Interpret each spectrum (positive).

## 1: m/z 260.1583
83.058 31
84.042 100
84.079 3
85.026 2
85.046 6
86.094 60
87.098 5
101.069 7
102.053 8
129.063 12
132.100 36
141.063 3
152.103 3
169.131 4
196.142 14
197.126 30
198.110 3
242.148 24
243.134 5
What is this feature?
Neutral losses: H2O to 242.148, CH2O2 + H2O to 196.142. [M+H]+ of C11H21N3O4; a weak lead is Gln-Leu, CC(C)CC(NC(=O)C(N)CCC(N)=O)C(=O)O or something close to it. Class: Carboxylic acids and derivatives. RT = 0.6 min.
Structure candidates for C11H21N3O4 [M+H]+, most likely first: Gln-Leu, CC(C)CC(NC(=O)C(N)CCC(N)=O)C(=O)O 0.55; Gln-Ile, CCC(C)C(NC(=O)C(N)CCC(N)=O)C(=O)O 0.05; other 0.40

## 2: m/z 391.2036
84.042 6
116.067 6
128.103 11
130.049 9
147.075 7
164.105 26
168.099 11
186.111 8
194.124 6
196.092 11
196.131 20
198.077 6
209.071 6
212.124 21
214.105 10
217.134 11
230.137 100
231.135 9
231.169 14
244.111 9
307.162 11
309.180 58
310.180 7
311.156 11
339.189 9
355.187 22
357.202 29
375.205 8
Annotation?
No confident formula. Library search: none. RT = 0.9 min

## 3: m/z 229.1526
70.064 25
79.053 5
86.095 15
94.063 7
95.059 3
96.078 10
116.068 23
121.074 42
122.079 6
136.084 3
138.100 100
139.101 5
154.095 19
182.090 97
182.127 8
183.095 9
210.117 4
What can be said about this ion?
Ion C11H21N2O3+, likely [M+H]+ of C11H20N2O3; structure open. RT = 0.9 min

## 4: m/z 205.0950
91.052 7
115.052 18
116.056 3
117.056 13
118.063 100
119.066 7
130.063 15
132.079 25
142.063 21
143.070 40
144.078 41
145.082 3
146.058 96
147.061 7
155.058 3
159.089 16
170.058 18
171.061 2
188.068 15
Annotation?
Neutral losses: NH3 to 188.068, H2O + NH3 to 170.058, CH2O2 to 159.089, C2H5NO2 to 130.063. [M+H]+ of C11H12N2O2, probably Tryptophan, NC(Cc1c[nH]c2ccccc12)C(=O)O. RT = 1.0 min.
Structure candidates for C11H12N2O2 [M+H]+, most likely first: Tryptophan, NC(Cc1c[nH]c2ccccc12)C(=O)O 0.72; other 0.28

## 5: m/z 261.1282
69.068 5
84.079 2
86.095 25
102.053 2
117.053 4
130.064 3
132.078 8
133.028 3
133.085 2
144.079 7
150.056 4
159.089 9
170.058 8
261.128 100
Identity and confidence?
Fragments with one fitting formula: 102.053 C4H8NO2+, 86.095 C5H12N+, 84.079 C5H10N+, 69.068 C5H9+. Often a marker: 86.095 (leucine or isoleucine immonium); isomers are possible. No confident formula. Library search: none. RT = 1.2 min

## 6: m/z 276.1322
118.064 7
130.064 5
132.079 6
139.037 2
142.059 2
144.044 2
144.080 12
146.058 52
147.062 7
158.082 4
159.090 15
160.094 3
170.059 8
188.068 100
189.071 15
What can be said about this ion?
[M+H]+ of C14H17N3O3; probably Alanyl-tryptophan, CC(N)C(=O)NC(Cc1c[nH]c2ccccc12)C(=O)O or a near isomer. RT = 1.8 min.
Structure candidates for C14H17N3O3 [M+H]+, most likely first: Alanyl-tryptophan, CC(N)C(=O)NC(Cc1c[nH]c2ccccc12)C(=O)O 0.71; other 0.29

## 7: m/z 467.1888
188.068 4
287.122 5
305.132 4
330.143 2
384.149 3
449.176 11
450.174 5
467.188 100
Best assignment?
Neutral losses: H2O to 449.176, C6H10O5 to 305.132, C6H12O6 to 287.122. No confident formula. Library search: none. RT = 2.0 min

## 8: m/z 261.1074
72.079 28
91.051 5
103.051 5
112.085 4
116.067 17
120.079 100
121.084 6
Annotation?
Fragments with one fitting formula: 72.079 C4H10N+. No confident formula. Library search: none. RT = 2.2 min

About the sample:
Sample origin: Homo sapiens
Acquired on: maXis
Study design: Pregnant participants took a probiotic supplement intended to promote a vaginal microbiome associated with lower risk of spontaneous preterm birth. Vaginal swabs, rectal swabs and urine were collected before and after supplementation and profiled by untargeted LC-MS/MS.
Material: vaginal swab
Treatment: before probiotic supplement
Method: C18 RP-UHPLC, positive, Bruker maXis Impact
Clinical group: pregnant
Title: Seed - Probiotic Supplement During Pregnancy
